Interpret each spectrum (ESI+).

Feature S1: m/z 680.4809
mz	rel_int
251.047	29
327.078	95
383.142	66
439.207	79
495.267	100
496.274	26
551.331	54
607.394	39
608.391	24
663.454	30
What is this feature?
Best ion formula, uncertain: C42H67NO4P+. Likely class: Organic phosphoric acids and derivatives. RT = 7.0 min.
Assigned peaks: 383.142 C22H24O4P+; 439.207 C26H32O4P+; 495.267 C30H40O4P+; 551.331 C34H48O4P+; 607.394 C38H56O4P+; 608.391 C37H55NO4P+; 663.454 C42H64O4P+

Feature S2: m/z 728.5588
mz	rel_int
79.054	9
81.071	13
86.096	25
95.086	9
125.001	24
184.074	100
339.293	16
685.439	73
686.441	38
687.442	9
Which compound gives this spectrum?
Best ion formula, uncertain: C41H79NO7P+. Likely class: Glycerophospholipids. RT = 7.0 min.
Assigned peaks: 79.054 C6H7+; 81.071 C6H9+; 86.096 C5H12N+; 95.086 C7H11+

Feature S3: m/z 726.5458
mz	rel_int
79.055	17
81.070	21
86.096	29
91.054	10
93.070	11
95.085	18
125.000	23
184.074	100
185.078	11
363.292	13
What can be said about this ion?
Best ion formula, uncertain: C41H77NO7P+. A better scan would help confirm this. RT = 6.9 min.
Assigned peaks: 79.055 C6H7+; 81.070 C6H9+; 86.096 C5H12N+; 91.054 C7H7+; 93.070 C7H9+; 95.085 C7H11+; 363.292 C23H39O3+

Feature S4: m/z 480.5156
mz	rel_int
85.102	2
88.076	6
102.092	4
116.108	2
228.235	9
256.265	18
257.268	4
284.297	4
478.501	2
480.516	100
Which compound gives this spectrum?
C32H66NO+; most likely C32H65NO as [M+H]+. No structure assigned. Likely class: Fatty Acyls. RT = 6.9 min.
Possible structures for C32H65NO [M+H]+ (probability): N-hexadecylhexadecanamide, CCCCCCCCCCCCCCCCNC(=O)CCCCCCCCCCCCCCC, p=30%; N-octadecyltetradecanamide, CCCCCCCCCCCCCCCCCCNC(=O)CCCCCCCCCCCCC, p=29%; N-tetradecyloctadecanamide, CCCCCCCCCCCCCCCCCC(=O)NCCCCCCCCCCCCCC, p=3%; something else, p=38%
Assigned peaks: 85.102 C6H13+; 88.076 C4H10NO+; 102.092 C5H12NO+; 116.108 C6H14NO+; 228.235 C14H30NO+; 256.265 C16H34NO+; 284.297 C18H38NO+; 480.516 precursor

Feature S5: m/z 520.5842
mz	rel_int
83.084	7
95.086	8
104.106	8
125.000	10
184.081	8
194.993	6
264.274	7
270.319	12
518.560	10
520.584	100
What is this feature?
By mass alone: 104.106 C5H14NO+, 83.084 C6H11+. RT = 6.6 min

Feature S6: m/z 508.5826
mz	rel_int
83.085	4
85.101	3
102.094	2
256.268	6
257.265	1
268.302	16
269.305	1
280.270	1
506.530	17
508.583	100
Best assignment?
By mass alone: 85.101 C6H13+, 83.085 C6H11+. RT = 7.0 min

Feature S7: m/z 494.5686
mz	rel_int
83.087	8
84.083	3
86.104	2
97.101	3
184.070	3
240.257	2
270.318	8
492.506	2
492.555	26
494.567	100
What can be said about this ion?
Best ion formula, uncertain: C34H72N+. A better scan would help confirm this. RT = 6.2 min

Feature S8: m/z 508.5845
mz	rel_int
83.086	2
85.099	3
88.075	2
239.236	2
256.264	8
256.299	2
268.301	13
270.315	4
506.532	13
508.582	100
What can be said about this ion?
By mass alone: 88.075 C4H10NO+, 83.086 C6H11+. RT = 7.0 min

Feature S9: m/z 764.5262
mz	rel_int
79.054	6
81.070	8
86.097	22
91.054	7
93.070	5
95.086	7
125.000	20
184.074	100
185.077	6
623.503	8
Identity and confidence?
Best ion formula, uncertain: C43H75NO8P+. Likely class: Glycerophospholipids. RT = 5.3 min.
Assigned peaks: 79.054 C6H7+; 81.070 C6H9+; 86.097 C5H12N+; 91.054 C7H7+; 93.070 C7H9+; 95.086 C7H11+

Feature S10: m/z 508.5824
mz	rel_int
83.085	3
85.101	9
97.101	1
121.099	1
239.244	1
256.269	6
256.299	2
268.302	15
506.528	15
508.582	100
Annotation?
By mass alone: 97.101 C7H13+, 85.101 C6H13+, 83.085 C6H11+. RT = 7.0 min

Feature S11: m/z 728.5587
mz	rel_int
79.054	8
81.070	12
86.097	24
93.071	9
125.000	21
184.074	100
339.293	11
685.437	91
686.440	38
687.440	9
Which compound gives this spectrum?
Best ion formula, uncertain: C41H79NO7P+. Likely class: Glycerophospholipids. RT = 7.0 min.
Assigned peaks: 79.054 C6H7+; 81.070 C6H9+; 86.097 C5H12N+; 93.071 C7H9+

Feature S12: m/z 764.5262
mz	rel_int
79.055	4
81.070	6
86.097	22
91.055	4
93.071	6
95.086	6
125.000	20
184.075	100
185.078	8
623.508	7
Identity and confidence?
Best ion formula, uncertain: C43H75NO8P+. Likely class: Glycerophospholipids. RT = 5.4 min.
Assigned peaks: 81.070 C6H9+; 86.097 C5H12N+; 91.055 C7H7+; 93.071 C7H9+; 95.086 C7H11+; 623.508 C41H67O4+

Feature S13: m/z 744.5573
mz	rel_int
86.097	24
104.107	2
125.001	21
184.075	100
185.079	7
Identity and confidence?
Best ion formula, uncertain: C41H79NO8P+. A better scan would help confirm this. RT = 5.3 min.
Assigned peaks: 86.097 C5H12N+

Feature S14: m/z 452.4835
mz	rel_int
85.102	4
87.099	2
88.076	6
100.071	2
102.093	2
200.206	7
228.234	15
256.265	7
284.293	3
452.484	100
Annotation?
Best ion formula, uncertain: C30H62NO+. RT = 6.5 min.
Possible structures for C30H61NO [M+H]+ (probability): N-hexadecyltetradecanamide, CCCCCCCCCCCCCCCCNC(=O)CCCCCCCCCCCCC, p=21%; N-octadecyldodecanamide, CCCCCCCCCCCCCCCCCCNC(=O)CCCCCCCCCCC, p=16%; N-tetradecylhexadecanamide, CCCCCCCCCCCCCCCC(=O)NCCCCCCCCCCCCCC, p=15%; N-dodecyloctadecanamide, CCCCCCCCCCCCCCCCCC(=O)NCCCCCCCCCCCC, p=5%; something else, p=43%
Assigned peaks: 85.102 C6H13+; 88.076 C4H10NO+; 102.093 C5H12NO+; 228.234 C14H30NO+; 256.265 C16H34NO+; 284.293 C18H38NO+; 452.484 precursor

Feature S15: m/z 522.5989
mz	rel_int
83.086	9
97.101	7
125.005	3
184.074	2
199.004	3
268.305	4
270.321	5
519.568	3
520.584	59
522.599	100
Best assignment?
Best ion formula, uncertain: C36H76N+. RT = 6.7 min

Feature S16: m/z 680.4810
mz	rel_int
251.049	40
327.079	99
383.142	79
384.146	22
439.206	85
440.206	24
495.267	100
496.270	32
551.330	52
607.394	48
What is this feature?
[M+NH4]+ of C42H63O4P, probably Tris(2,4-di-tert-butylphenyl)phosphate, CC(C)(C)c1ccc(OP(=O)(Oc2ccc(C(C)(C)C)cc2C(C)(C)C)Oc2ccc(C(C)(C)C)cc2C(C)(C)C)c(C(C)(C)C)c1. RT = 7.0 min.
Possible structures for C42H63O4P [M+NH4]+ (probability): Tris(2,4-di-tert-butylphenyl)phosphate, CC(C)(C)c1ccc(OP(=O)(Oc2ccc(C(C)(C)C)cc2C(C)(C)C)Oc2ccc(C(C)(C)C)cc2C(C)(C)C)c(C(C)(C)C)c1, p=71%; something else, p=29%
Assigned peaks: 383.142 C22H24O4P+; 439.206 C26H32O4P+; 495.267 C30H40O4P+; 551.330 C34H48O4P+; 607.394 C38H56O4P+

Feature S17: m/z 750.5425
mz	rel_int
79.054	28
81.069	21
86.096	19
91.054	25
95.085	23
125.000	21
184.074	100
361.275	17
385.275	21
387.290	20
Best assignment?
Best ion formula, uncertain: C43H77NO7P+. Likely class: Glycerophospholipids. RT = 6.2 min.
Assigned peaks: 79.054 C6H7+; 81.069 C6H9+; 86.096 C5H12N+; 91.054 C7H7+; 95.085 C7H11+; 361.275 C23H37O3+; 387.290 C25H39O3+

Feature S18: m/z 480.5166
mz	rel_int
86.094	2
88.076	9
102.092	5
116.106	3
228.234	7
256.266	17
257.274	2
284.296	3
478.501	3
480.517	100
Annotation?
C32H66NO+; most likely C32H65NO as [M+H]+. No structure assigned. Likely class: Fatty Acyls. RT = 6.8 min.
Possible structures for C32H65NO [M+H]+ (probability): N-hexadecylhexadecanamide, CCCCCCCCCCCCCCCCNC(=O)CCCCCCCCCCCCCCC, p=30%; N-octadecyltetradecanamide, CCCCCCCCCCCCCCCCCCNC(=O)CCCCCCCCCCCCC, p=29%; N-tetradecyloctadecanamide, CCCCCCCCCCCCCCCCCC(=O)NCCCCCCCCCCCCCC, p=3%; something else, p=38%
Assigned peaks: 88.076 C4H10NO+; 102.092 C5H12NO+; 116.106 C6H14NO+; 228.234 C14H30NO+; 256.266 C16H34NO+; 284.296 C18H38NO+; 480.517 precursor

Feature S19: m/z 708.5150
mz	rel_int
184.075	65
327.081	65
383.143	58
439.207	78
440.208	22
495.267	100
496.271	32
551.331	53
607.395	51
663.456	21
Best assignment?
Mass differences fit C2H7N to 663.456. Formula candidates: C37H75NO9P+ 0.21. RT = 6.9 min

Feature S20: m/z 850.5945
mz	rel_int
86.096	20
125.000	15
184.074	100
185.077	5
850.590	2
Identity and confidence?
C48H85NO9P+; most likely C48H84NO9P as [M+H]+. No structure assigned. Likely class: Glycerophospholipids. RT = 5.3 min.
Assigned peaks: 86.096 C5H12N+; 850.590 precursor

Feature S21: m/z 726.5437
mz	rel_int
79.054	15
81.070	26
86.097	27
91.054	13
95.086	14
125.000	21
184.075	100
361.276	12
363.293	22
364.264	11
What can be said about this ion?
Best ion formula, uncertain: C41H77NO7P+. RT = 6.6 min.
Assigned peaks: 79.054 C6H7+; 81.070 C6H9+; 86.097 C5H12N+; 91.054 C7H7+; 95.086 C7H11+; 361.276 C23H37O3+

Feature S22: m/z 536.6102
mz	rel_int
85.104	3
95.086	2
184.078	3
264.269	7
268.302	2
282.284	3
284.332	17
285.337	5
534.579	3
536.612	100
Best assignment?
Best ion formula, uncertain: C37H78N+. A better scan would help confirm this. RT = 6.8 min

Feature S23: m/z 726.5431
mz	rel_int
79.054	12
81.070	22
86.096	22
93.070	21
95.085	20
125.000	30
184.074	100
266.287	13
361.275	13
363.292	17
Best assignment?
Best ion formula, uncertain: C41H77NO7P+. A better scan would help confirm this. RT = 6.5 min.
Assigned peaks: 79.054 C6H7+; 81.070 C6H9+; 86.096 C5H12N+; 93.070 C7H9+; 95.085 C7H11+; 266.287 C18H36N+; 361.275 C23H37O3+; 363.292 C23H39O3+

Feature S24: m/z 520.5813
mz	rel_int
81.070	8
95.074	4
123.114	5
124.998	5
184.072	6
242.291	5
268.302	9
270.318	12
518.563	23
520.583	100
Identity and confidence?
Formula candidates: C36H74N+ 0.33. RT = 6.5 min

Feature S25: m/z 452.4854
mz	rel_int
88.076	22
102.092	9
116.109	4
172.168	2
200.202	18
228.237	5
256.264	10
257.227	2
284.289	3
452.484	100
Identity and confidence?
C30H62NO+; most likely C30H61NO as [M+H]+. No structure assigned. A better scan would help confirm this. RT = 6.5 min.
Possible structures for C30H61NO [M+H]+ (probability): N-hexadecyltetradecanamide, CCCCCCCCCCCCCCCCNC(=O)CCCCCCCCCCCCC, p=15%; N-octadecyldodecanamide, CCCCCCCCCCCCCCCCCCNC(=O)CCCCCCCCCCC, p=10%; N-tetradecylhexadecanamide, CCCCCCCCCCCCCCCC(=O)NCCCCCCCCCCCCCC, p=10%; N-dodecyloctadecanamide, CCCCCCCCCCCCCCCCCC(=O)NCCCCCCCCCCCC, p=6%; something else, p=59%
Assigned peaks: 88.076 C4H10NO+; 102.092 C5H12NO+; 116.109 C6H14NO+; 172.168 C10H22NO+; 200.202 C12H26NO+; 256.264 C16H34NO+; 452.484 precursor

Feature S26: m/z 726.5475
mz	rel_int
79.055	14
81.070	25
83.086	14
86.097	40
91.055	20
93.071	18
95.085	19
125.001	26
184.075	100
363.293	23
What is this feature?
Best ion formula, uncertain: C41H77NO7P+. A better scan would help confirm this. RT = 6.7 min.
Assigned peaks: 79.055 C6H7+; 81.070 C6H9+; 83.086 C6H11+; 86.097 C5H12N+; 91.055 C7H7+; 93.071 C7H9+; 95.085 C7H11+

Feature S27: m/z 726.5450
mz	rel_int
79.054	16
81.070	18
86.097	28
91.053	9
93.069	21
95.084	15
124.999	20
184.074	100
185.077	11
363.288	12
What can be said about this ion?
Best ion formula, uncertain: C41H77NO7P+. Likely class: Glycerophospholipids. RT = 6.8 min.
Assigned peaks: 79.054 C6H7+; 81.070 C6H9+; 86.097 C5H12N+; 91.053 C7H7+; 93.069 C7H9+; 95.084 C7H11+; 363.288 C23H39O3+

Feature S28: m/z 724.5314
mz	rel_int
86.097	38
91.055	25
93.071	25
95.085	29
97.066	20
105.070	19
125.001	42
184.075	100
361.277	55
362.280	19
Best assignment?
Best ion formula, uncertain: C41H75NO7P+. RT = 5.9 min.
Assigned peaks: 86.097 C5H12N+; 91.055 C7H7+; 93.071 C7H9+; 95.085 C7H11+; 97.066 C6H9O+; 105.070 C8H9+; 361.277 C23H37O3+

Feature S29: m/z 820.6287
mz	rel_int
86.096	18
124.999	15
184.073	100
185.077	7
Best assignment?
Best ion formula, uncertain: C48H87NO7P+. A better scan would help confirm this. RT = 6.3 min.
Assigned peaks: 86.096 C5H12N+

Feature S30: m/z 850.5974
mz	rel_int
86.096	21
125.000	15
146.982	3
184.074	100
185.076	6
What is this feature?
A weak lead: PC 40:6;O, C48H84NO9P, [M+H]+. RT = 5.2 min.
Assigned peaks: 86.096 C5H12N+

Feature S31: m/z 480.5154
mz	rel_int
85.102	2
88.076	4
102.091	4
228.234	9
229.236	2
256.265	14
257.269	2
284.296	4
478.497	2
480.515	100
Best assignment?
C32H66NO+; most likely C32H65NO as [M+H]+. No structure assigned. RT = 6.9 min.
Possible structures for C32H65NO [M+H]+ (probability): N-hexadecylhexadecanamide, CCCCCCCCCCCCCCCCNC(=O)CCCCCCCCCCCCCCC, p=30%; N-octadecyltetradecanamide, CCCCCCCCCCCCCCCCCCNC(=O)CCCCCCCCCCCCC, p=29%; N-tetradecyloctadecanamide, CCCCCCCCCCCCCCCCCC(=O)NCCCCCCCCCCCCCC, p=3%; something else, p=38%
Assigned peaks: 85.102 C6H13+; 88.076 C4H10NO+; 102.091 C5H12NO+; 228.234 C14H30NO+; 256.265 C16H34NO+; 284.296 C18H38NO+; 480.515 precursor

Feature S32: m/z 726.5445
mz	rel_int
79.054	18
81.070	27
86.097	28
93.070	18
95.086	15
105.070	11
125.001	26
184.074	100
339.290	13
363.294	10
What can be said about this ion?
Best ion formula, uncertain: C41H77NO7P+. A better scan would help confirm this. RT = 6.9 min.
Assigned peaks: 79.054 C6H7+; 81.070 C6H9+; 86.097 C5H12N+; 93.070 C7H9+; 95.086 C7H11+; 105.070 C8H9+; 339.290 C21H39O3+

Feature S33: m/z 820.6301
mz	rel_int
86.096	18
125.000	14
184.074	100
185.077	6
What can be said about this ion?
Best ion formula, uncertain: C48H87NO7P+. A better scan would help confirm this. RT = 6.2 min.
Assigned peaks: 86.096 C5H12N+

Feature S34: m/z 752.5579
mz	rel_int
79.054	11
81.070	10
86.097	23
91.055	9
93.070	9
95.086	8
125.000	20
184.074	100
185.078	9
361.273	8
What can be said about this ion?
Best ion formula, uncertain: C43H79NO7P+. A better scan would help confirm this. RT = 6.7 min.
Assigned peaks: 79.054 C6H7+; 81.070 C6H9+; 86.097 C5H12N+; 91.055 C7H7+; 93.070 C7H9+; 95.086 C7H11+; 361.273 C23H37O3+

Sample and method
Instrument: maXis
Run details: run type: pooled QC
Dataset: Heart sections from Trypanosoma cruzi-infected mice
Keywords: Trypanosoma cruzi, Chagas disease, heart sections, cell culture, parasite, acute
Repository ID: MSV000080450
